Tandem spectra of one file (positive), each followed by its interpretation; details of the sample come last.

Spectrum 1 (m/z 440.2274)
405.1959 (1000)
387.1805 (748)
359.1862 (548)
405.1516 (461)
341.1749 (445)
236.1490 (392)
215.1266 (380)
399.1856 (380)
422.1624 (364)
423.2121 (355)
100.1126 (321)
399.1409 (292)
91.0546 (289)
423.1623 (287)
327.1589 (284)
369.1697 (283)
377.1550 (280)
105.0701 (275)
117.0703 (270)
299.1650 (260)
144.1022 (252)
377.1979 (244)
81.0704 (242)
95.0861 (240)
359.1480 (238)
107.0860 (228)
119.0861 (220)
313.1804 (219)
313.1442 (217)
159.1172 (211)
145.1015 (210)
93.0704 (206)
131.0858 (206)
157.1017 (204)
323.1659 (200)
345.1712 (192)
Composition C22H34NO8+; not identified further. (p = 1.00). RT 6.4 min.
Peaks: 387.1805 C22H27O6+; 377.1979 C21H29O6+; 369.1697 C22H25O5+; 359.1862 C21H27O5+; 345.1712 C20H25O5+; 341.1749 C21H25O4+; 327.1589 C20H23O4+; 323.1659 C21H23O3+; 313.1804 C20H25O3+; 313.1442 C19H21O4+; 299.1650 C19H23O3+; 236.1490 C10H22NO5+; 159.1172 C12H15+; 157.1017 C12H13+; 145.1015 C11H13+; 131.0858 C10H11+; 119.0861 C9H11+; 117.0703 C9H9+; 107.0860 C8H11+; 105.0701 C8H9+; 95.0861 C7H11+; 93.0704 C7H9+; 91.0546 C7H7+; 81.0704 C6H9+

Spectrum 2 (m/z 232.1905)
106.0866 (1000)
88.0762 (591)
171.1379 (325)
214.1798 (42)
Likely N,N-bis(2-hydroxyethyl)octanamide, CCCCCCCC(=O)N(CCO)CCO (C12H25NO3, [M+H]+). Class: Fatty Acyls. (p = 0.78). RT 6.4 min.
Structure candidates for C12H25NO3 [M+H]+, most likely first: N,N-bis(2-hydroxyethyl)octanamide, CCCCCCCC(=O)N(CCO)CCO: 0.78; not listed: 0.22
Peaks: 214.1798 C12H24NO2+; 171.1379 C10H19O2+; 106.0866 C4H12NO2+ (piece *N(CCO)CCO); 88.0762 C4H10NO+

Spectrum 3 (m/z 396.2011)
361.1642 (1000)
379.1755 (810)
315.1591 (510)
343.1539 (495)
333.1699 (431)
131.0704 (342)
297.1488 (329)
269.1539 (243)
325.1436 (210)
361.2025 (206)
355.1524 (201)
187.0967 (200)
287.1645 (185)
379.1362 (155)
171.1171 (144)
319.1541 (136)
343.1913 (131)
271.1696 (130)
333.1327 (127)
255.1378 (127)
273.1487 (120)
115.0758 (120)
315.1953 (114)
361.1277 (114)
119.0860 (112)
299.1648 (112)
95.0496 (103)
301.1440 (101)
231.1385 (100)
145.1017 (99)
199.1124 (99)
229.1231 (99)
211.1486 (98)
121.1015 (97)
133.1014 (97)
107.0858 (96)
Ion C20H30NO7+, likely [M+NH4]+ of C20H26O7; structure open. (p = 0.94). RT 6.5 min.
Peaks: 379.1755 C20H27O7+; 343.1539 C20H23O5+; 333.1699 C19H25O5+; 325.1436 C20H21O4+; 319.1541 C18H23O5+; 315.1591 C19H23O4+; 301.1440 C18H21O4+; 299.1648 C19H23O3+; 297.1488 C19H21O3+; 287.1645 C18H23O3+; 273.1487 C17H21O3+; 271.1696 C18H23O2+; 269.1539 C18H21O2+; 255.1378 C17H19O2+; 231.1385 C15H19O2+; 229.1231 C15H17O2+; 211.1486 C16H19+; 199.1124 C14H15O+; 187.0967 C9H15O4+; 171.1171 C13H15+; 145.1017 C11H13+; 133.1014 C10H13+; 131.0704 C6H11O3+; 121.1015 C9H13+; 119.0860 C9H11+; 115.0758 C6H11O2+; 107.0858 C8H11+; 95.0496 C6H7O+

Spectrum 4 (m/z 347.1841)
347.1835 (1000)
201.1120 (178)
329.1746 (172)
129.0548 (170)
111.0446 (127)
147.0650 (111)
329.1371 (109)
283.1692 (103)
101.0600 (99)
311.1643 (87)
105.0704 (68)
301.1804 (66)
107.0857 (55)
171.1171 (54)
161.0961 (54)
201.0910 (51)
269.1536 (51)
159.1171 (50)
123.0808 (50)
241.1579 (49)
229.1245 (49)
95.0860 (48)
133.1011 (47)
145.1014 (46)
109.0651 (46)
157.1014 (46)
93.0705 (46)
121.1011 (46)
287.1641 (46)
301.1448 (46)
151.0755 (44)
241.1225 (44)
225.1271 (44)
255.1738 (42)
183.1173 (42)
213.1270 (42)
Losses from the precursor: H2O to 329.1746, 2 H2O to 311.1643, CH2O2 to 301.1804, CH2O2 + H2O to 283.1692. Formula candidates: C20H27O5+ (87% of fragment height). Under C20H27O5+: peaks explained: 329.1746 C20H25O4+, 311.1643 C20H23O3+, 301.1804 C19H25O3+, 301.1448 C18H21O4+, 287.1641 C18H23O3+, 283.1692 C19H23O2+, 269.1536 C18H21O2+, 241.1225 C16H17O2+, 225.1271 C16H17O+, 213.1270 C15H17O+, 201.1120 C10H17O4+, 201.0910 C13H13O2+, 183.1173 C14H15+, 171.1171 C13H15+, 161.0961 C11H13O+, 159.1171 C12H15+, 157.1014 C12H13+, 151.0755 C9H11O2+, 147.0650 C6H11O4+, 145.1014 C11H13+, 133.1011 C10H13+, 129.0548 C6H9O3+, 123.0808 C8H11O+, 121.1011 C9H13+, 111.0446 C6H7O2+, 109.0651 C7H9O+, 107.0857 C8H11+, 105.0704 C8H9+, 101.0600 C5H9O2+, 95.0860 C7H11+, 93.0705 C7H9+. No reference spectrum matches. RT 6.5 min.

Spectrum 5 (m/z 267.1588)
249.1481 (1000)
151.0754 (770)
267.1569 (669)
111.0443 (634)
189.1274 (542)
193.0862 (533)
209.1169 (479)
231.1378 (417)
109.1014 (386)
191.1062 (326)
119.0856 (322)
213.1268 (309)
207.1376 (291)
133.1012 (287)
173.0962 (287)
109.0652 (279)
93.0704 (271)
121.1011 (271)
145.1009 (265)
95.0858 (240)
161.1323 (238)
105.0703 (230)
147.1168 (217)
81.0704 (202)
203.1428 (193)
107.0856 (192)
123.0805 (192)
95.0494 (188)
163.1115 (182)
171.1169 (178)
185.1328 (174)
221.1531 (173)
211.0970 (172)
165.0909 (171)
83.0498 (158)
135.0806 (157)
Losses from the precursor: H2O to 249.1481, 2 H2O to 231.1378, 3 H2O to 213.1268, C2H4O2 to 207.1376. By mass alone: 161.1323 C12H17+, 147.1168 C11H15+, 135.0806 C9H11O+, 133.1012 C10H13+, 123.0805 C8H11O+, 121.1011 C9H13+, 119.0856 C9H11+, 111.0443 C6H7O2+, 109.1014 C8H13+, 109.0652 C7H9O+, 107.0856 C8H11+, 105.0703 C8H9+, 95.0858 C7H11+, 95.0494 C6H7O+, 93.0704 C7H9+, 83.0498 C5H7O+, 81.0704 C6H9+. No confident formula. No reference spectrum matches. RT 6.6 min.

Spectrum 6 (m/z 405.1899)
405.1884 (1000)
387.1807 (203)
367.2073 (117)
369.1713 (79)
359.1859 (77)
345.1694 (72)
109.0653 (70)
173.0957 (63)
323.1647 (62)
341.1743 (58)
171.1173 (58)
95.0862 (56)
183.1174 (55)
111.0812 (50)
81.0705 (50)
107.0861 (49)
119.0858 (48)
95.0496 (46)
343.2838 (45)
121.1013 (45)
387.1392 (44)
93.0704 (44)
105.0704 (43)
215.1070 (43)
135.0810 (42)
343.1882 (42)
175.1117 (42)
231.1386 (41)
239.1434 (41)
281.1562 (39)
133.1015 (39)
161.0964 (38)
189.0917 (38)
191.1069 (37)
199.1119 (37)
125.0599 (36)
Losses from the precursor: H2O to 387.1807, 2 H2O to 369.1713, CH2O2 to 359.1859, C2H4O2 to 345.1694. By mass alone: 171.1173 C13H15+, 135.0810 C9H11O+, 133.1015 C10H13+, 125.0599 C7H9O2+, 121.1013 C9H13+, 119.0858 C9H11+, 111.0812 C7H11O+, 109.0653 C7H9O+, 107.0861 C8H11+, 105.0704 C8H9+, 95.0862 C7H11+, 95.0496 C6H7O+, 93.0704 C7H9+, 81.0705 C6H9+. No confident formula. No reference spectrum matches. RT 6.7 min.

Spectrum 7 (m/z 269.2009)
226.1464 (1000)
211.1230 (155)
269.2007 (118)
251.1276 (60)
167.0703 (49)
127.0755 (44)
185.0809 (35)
Formula candidates: C18H25N2+ (46% of fragment height). The first would be C18H24N2 as [M+H]+. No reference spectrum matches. RT 6.7 min.

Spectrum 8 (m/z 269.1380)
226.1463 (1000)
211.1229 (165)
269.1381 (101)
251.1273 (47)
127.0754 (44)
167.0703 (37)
Composition C14H21O5+; not identified further. This scan alone may not settle the call. Some main peaks are unassigned, so the spectrum may be mixed. RT 6.7 min.

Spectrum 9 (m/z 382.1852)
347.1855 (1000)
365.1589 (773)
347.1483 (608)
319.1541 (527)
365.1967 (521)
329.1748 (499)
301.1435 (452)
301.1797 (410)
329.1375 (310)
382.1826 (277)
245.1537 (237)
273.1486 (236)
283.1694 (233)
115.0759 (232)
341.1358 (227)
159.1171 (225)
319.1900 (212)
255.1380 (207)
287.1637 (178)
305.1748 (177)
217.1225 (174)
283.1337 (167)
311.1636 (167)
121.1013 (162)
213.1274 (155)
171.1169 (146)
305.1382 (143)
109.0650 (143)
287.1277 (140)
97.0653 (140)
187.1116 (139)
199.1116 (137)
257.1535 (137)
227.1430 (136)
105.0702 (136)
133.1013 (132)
Ion C19H28NO7+, likely [M+NH4]+ of C19H24O7; structure open. (p = 0.93). RT 6.7 min.
Peaks: 382.1826 C19H28NO7+ precursor; 319.1541 C18H23O5+; 305.1748 C18H25O4+; 305.1382 C17H21O5+; 301.1435 C18H21O4+; 287.1277 C17H19O4+; 283.1337 C18H19O3+; 273.1486 C17H21O3+; 257.1535 C17H21O2+; 255.1380 C17H19O2+; 245.1537 C16H21O2+; 227.1430 C16H19O+; 217.1225 C14H17O2+; 213.1274 C15H17O+; 199.1116 C14H15O+; 187.1116 C13H15O+; 171.1169 C13H15+; 159.1171 C12H15+; 133.1013 C10H13+; 121.1013 C9H13+; 115.0759 C6H11O2+; 109.0650 C7H9O+; 105.0702 C8H9+; 97.0653 C6H9O+

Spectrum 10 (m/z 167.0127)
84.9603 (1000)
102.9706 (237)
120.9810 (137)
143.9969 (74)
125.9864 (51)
Likely inorganic or metal-containing ion. (p = 0.80). RT 6.7 min.

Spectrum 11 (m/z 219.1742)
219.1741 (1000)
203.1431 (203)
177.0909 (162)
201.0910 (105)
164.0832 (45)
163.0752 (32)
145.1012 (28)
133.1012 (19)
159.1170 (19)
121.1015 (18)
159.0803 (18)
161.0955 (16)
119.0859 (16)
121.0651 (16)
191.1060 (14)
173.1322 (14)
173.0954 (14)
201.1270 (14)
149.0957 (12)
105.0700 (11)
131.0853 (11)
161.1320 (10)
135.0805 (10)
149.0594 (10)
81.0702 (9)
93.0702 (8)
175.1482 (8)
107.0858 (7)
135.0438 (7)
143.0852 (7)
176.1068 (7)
Composition C15H23O+; not identified further. RT 6.8 min.

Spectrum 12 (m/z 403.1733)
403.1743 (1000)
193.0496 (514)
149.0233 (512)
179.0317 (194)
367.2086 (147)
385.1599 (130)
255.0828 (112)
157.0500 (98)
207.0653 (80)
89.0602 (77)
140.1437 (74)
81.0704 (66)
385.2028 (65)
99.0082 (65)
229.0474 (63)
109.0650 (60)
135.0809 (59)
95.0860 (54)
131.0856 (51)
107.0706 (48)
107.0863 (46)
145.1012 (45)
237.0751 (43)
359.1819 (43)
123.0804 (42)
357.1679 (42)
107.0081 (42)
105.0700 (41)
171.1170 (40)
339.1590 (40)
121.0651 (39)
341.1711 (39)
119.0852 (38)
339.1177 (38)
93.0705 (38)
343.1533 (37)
Ion C20H28NaO7+, likely [M+Na]+ of C20H28O7; structure open. This scan alone may not settle the call. (p = 0.70). RT 6.8 min.
Peaks: 403.1743 C20H28NaO7+ precursor; 357.1679 C19H26NaO5+; 343.1533 C18H24NaO5+; 229.0474 C11H10NaO4+; 207.0653 C11H11O4+; 193.0496 C10H9O4+; 179.0317 C7H8NaO4+; 171.1170 C13H15+; 157.0500 C7H9O4+; 149.0233 C8H5O3+; 145.1012 C11H13+; 135.0809 C9H11O+; 131.0856 C10H11+; 123.0804 C8H11O+; 121.0651 C8H9O+; 119.0852 C9H11+; 109.0650 C7H9O+; 107.0863 C8H11+; 107.0706 C4H11O3+; 105.0700 C8H9+; 99.0082 C4H3O3+; 95.0860 C7H11+; 93.0705 C7H9+; 89.0602 C4H9O2+; 81.0704 C6H9+

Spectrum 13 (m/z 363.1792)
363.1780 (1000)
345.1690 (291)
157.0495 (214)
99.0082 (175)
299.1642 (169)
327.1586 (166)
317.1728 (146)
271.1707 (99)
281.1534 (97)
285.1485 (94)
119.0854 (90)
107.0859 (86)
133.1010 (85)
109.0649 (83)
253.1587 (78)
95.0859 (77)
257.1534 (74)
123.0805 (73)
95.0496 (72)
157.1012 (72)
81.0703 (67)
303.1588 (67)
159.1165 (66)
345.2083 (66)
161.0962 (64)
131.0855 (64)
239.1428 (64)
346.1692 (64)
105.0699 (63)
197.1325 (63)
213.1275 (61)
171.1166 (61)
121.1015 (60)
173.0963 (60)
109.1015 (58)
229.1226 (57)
Losses from the precursor: H2O to 345.1690, 2 H2O to 327.1586, C2H4O2 to 303.1588, CH2O2 + H2O to 299.1642. By mass alone: 157.1012 C12H13+, 133.1010 C10H13+, 131.0855 C10H11+, 123.0805 C8H11O+, 121.1015 C9H13+, 119.0854 C9H11+, 109.1015 C8H13+, 109.0649 C7H9O+, 107.0859 C8H11+, 105.0699 C8H9+, 99.0082 C4H3O3+, 95.0859 C7H11+, 95.0496 C6H7O+, 81.0703 C6H9+. No confident formula. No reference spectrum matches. RT 6.9 min.

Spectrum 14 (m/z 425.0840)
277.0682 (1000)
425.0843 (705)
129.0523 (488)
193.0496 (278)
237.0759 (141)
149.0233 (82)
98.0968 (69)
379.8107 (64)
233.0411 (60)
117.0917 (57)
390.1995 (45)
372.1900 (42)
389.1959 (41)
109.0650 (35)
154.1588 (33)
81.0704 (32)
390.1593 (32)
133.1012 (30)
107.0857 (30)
[M+Na]+ of C20H18O9; a weak lead is O=C(O)c1ccccc1C(=O)OCCOCCOC(=O)c1ccccc1C(=O)O or something close to it. Class: Carboxylic acids and derivatives. (p = 0.51). RT 6.9 min.
Structure candidates for C20H18O9 [M+Na]+, most likely first: O=C(O)c1ccccc1C(=O)OCCOCCOC(=O)c1ccccc1C(=O)O: 0.26; O=C(O)c1ccc(C(=O)OCCOC(=O)c2ccc(C(=O)OCCO)cc2)cc1: 0.06; not listed: 0.68
Peaks: 425.0843 C20H18NaO9+ precursor; 277.0682 C12H14NaO6+; 237.0759 C12H13O5+; 193.0496 C10H9O4+; 149.0233 C8H5O3+; 129.0523 C4H10NaO3+

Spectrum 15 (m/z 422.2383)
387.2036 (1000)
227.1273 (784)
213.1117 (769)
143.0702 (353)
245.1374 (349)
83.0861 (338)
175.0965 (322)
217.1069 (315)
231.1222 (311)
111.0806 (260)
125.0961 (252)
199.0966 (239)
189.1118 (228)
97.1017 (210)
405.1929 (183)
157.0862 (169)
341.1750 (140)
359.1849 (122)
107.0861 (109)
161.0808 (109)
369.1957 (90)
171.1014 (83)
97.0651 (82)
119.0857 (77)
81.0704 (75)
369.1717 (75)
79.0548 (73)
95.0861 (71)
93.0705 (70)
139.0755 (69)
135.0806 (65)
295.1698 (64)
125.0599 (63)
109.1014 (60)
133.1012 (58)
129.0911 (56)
Ion formula probably C19H36NO9+. RT 6.9 min.
Peaks: 387.2036 C19H31O8+; 217.1069 C10H17O5+; 199.0966 C10H15O4+; 189.1118 C9H17O4+; 175.0965 C8H15O4+; 171.1014 C9H15O3+; 161.0808 C7H13O4+; 157.0862 C8H13O3+; 143.0702 C7H11O3+; 139.0755 C8H11O2+; 135.0806 C9H11O+; 133.1012 C10H13+; 129.0911 C7H13O2+; 125.0961 C8H13O+; 125.0599 C7H9O2+; 119.0857 C9H11+; 111.0806 C7H11O+; 109.1014 C8H13+; 107.0861 C8H11+; 97.1017 C7H13+; 97.0651 C6H9O+; 95.0861 C7H11+; 93.0705 C7H9+; 83.0861 C6H11+; 81.0704 C6H9+; 79.0548 C6H7+

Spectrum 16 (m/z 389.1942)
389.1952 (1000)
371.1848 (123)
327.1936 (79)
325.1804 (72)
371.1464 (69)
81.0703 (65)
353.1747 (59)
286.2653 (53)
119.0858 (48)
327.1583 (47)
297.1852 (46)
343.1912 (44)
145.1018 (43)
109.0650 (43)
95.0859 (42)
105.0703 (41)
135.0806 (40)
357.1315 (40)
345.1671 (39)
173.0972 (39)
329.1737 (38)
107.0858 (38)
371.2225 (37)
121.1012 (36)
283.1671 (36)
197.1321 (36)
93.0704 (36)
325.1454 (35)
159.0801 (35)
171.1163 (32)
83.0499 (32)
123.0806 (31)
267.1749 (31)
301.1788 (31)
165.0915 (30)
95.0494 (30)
Ion formula probably C22H29O6+. This scan alone may not settle the call. (p = 0.74). RT 6.9 min.
Structure candidates for C22H28O6 [M+H]+, most likely first: Quassin, COC1=CC(C)C2CC3OC(=O)CC4C(C)=C(OC)C(=O)C(C2(C)C1=O)C34C: 0.28; CC12CCC(=O)C=C1CCC1C2C(=O)CC2(C)C1CCC21OC(=O)C(O)C1O: 0.06; COC1=CC(C)C2CC3OC(=O)C=C4C(C)C5OCOC5C(C43C)C2(C)C1=O: 0.05; CC12C(=CC(=O)CC1C=O)CCC1C2C(=O)CC2(C)C1CCC2(O)C(=O)CO: 0.04; not listed: 0.57
Peaks: 389.1952 C22H29O6+ precursor; 353.1747 C22H25O4+; 343.1912 C21H27O4+; 325.1804 C21H25O3+; 325.1454 C20H21O4+; 297.1852 C20H25O2+; 267.1749 C19H23O+; 197.1321 C15H17+; 173.0972 C12H13O+; 171.1163 C13H15+; 165.0915 C10H13O2+; 159.0801 C11H11O+; 145.1018 C11H13+; 135.0806 C9H11O+; 123.0806 C8H11O+; 121.1012 C9H13+; 119.0858 C9H11+; 109.0650 C7H9O+; 107.0858 C8H11+; 105.0703 C8H9+; 95.0859 C7H11+; 95.0494 C6H7O+; 93.0704 C7H9+; 83.0499 C5H7O+; 81.0703 C6H9+

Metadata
Source given for the study: environmental samples
MS platform: Q Exactive
Preparation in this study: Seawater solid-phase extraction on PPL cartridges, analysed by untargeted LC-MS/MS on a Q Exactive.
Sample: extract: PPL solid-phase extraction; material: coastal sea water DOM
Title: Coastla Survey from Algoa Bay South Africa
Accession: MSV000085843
